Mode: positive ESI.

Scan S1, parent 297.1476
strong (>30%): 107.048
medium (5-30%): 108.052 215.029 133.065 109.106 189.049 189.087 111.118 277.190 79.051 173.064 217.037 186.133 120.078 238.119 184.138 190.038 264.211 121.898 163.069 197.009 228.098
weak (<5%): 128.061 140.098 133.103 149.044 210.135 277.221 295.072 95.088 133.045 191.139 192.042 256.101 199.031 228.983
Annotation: Tentative composition C19H21O3+. This scan alone may not settle the call. Observed at 3.7 min.

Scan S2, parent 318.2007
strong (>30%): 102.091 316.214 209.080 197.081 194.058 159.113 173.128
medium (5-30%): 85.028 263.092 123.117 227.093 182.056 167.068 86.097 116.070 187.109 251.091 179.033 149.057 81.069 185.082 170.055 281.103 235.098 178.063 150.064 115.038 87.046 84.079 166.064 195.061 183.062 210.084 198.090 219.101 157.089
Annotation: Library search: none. No confident formula. Small ions: 173.128 C8H17N2O2+, 116.070 C5H10NO2+, 115.038 C5H7O3+, 102.091 C5H12NO+, 86.097 C5H12N+, 85.028 C4H5O2+. Observed at 2.7 min.

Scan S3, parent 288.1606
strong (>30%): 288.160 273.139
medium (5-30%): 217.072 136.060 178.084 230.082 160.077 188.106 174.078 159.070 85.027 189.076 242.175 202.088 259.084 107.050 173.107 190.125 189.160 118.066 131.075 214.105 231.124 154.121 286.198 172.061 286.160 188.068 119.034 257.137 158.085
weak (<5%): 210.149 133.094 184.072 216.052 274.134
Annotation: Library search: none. No confident formula. Observed at 3.0 min.

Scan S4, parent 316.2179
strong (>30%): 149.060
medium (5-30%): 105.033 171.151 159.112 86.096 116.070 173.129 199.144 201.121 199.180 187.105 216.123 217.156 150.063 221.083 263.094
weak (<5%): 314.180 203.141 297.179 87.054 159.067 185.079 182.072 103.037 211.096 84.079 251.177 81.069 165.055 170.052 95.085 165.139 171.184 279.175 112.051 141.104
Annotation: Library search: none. No confident formula. Small ions: 116.070 C5H10NO2+, 86.096 C5H12N+. Observed at 2.7 min.

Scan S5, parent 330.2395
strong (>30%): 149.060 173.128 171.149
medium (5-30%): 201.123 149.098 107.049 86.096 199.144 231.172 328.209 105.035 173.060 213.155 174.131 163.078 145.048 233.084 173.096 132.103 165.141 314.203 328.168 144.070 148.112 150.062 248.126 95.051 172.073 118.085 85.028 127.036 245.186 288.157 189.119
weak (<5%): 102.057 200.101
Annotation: Ion C16H32N3O4+, likely [M+H]+ of C16H31N3O4; structure open. This scan alone may not settle the call. Observed at 2.8 min.
Peak formulas, by exact mass: 85.028 = C4H5O2+ | 86.096 = C5H12N+ | 107.049 = C7H7O+ | 118.085 = C5H12NO2+ | 132.103 = C6H14NO2+ | 145.048 = C6H9O4+ | 148.112 = C10H14N+ | 149.060 = C9H9O2+ | 171.149 = C9H19N2O+ | 173.060 = C11H9O2+ | 173.096 = C12H13O+ | 173.128 = C8H17N2O2+ | 199.144 = C10H19N2O2+ | 201.123 = C9H17N2O3+ | 231.172 = C14H21N3+• | 245.186 = C12H25N2O3+ (loss of C4H7NO)

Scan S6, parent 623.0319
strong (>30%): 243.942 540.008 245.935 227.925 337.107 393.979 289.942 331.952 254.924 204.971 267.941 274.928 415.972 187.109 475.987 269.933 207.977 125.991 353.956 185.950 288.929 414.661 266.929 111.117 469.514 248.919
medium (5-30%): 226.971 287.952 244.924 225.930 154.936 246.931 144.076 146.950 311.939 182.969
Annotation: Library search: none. No confident formula. Small ions: 144.076 C5H10N3O2+, 111.117 C8H15+. Observed at 4.9 min.

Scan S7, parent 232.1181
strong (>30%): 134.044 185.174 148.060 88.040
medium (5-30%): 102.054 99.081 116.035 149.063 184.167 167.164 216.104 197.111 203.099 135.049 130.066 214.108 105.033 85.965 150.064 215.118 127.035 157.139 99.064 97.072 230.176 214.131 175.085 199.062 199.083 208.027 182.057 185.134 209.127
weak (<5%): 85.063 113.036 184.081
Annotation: Ion C10H18NO5+, likely [M+H]+ of C10H17NO5; structure open. Likely class: Carboxylic acids and derivatives. Observed at 2.9 min.
Peak formulas, by exact mass: 88.040 = C3H6NO2+ | 99.081 = C6H11O+ | 102.054 = C4H8NO2+ | 105.033 = C7H5O+ | 134.044 = C4H8NO4+ (loss of C6H10O) | 148.060 = C5H10NO4+ (loss of C5H8O) | 214.108 = C10H16NO4+ (loss of H2O)
Chance of each structure for C10H17NO5 [M+H]+: Asp-C6:0, CCCCCC(=O)NC(CC(=O)O)C(=O)O 30% | none of these 70%

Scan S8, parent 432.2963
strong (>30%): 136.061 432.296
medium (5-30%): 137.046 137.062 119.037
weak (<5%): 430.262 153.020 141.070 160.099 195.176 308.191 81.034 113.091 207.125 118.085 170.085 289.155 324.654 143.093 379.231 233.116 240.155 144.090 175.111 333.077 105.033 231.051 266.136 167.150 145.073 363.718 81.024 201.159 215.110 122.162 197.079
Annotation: Ion C23H38N5O3+, likely [M+H]+ of C23H37N5O3; structure open. This scan alone may not settle the call. Observed at 4.1 min.
Peak formulas, by exact mass: 136.061 = C5H6N5+ | 137.046 = C5H5N4O+ | 432.296 = precursor
Chance of each structure for C23H37N5O3 [M+H]+: O=C(O)CCCCCCCCCCCCCCCCC(=O)Nc1ncnc2nc[nH]c12 (in silico) 8% | 9-(6-aminopurin-9-yl)-8-oxooctadecanoic acid, CCCCCCCCCC(C(=O)CCCCCCC(=O)O)n1cnc2c(N)ncnc21 4% | CCCCCCCCCCCCC(=O)Nc1ncnc2c1ncn2C1CCC(CO)O1 4% | 10-(6-aminopurin-9-yl)-8-oxooctadecanoic acid, CCCCCCCCC(CC(=O)CCCCCCC(=O)O)n1cnc2c(N)ncnc21 3% | none of these 81%

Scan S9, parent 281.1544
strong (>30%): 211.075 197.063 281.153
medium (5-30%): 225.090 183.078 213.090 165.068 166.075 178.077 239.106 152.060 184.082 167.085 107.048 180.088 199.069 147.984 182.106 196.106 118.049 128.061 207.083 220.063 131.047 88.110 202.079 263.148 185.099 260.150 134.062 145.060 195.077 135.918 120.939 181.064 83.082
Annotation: Tentative composition C19H21O2+. Much of the strong signal is not assigned to this ion. Observed at 3.9 min.

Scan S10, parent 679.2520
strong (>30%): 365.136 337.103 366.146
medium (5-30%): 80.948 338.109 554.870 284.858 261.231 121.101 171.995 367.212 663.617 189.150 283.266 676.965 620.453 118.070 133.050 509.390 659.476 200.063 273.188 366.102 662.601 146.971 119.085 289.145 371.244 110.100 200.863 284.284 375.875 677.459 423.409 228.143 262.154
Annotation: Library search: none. No confident formula. Small ions: 133.050 C5H9O4+, 121.101 C9H13+, 119.085 C9H11+. Observed at 10.0 min.

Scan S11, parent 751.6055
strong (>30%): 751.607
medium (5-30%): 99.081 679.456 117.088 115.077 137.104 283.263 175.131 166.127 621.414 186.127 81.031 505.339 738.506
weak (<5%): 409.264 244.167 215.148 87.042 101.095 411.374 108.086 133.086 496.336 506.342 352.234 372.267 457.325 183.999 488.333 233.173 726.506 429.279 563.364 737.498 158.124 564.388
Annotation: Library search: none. No confident formula. Small ions: 133.086 C6H13O3+, 99.081 C6H11O+. Observed at 9.6 min.

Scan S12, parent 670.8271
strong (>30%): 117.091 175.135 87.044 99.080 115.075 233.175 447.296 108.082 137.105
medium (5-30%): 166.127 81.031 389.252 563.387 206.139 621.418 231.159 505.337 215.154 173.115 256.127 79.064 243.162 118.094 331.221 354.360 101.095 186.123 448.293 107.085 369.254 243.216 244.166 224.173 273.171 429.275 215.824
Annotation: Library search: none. No confident formula. Small ions: 117.091 C6H13O2+, 115.075 C6H11O2+, 107.085 C8H11+, 99.080 C6H11O+, 87.044 C4H7O2+. Observed at 8.5 min.

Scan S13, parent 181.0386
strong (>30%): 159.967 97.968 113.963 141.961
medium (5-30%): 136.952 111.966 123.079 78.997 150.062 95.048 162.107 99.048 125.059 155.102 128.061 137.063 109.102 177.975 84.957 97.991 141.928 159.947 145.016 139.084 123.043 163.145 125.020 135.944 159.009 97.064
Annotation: Reads as inorganic or metal-containing ion. This scan alone may not settle the call. Observed at 2.3 min.

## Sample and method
Source: Homo sapiens
MS platform: maXis
Study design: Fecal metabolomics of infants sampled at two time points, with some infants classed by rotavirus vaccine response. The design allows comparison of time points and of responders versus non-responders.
Material: stool
Extract: ethanol extraction
Recent antibiotic use: <6 months
Data set: CMI - UVA Fecal Metabolomics 10.11.2018
Keywords: CMI, GNPS, Fecal, Metabolomics
Repository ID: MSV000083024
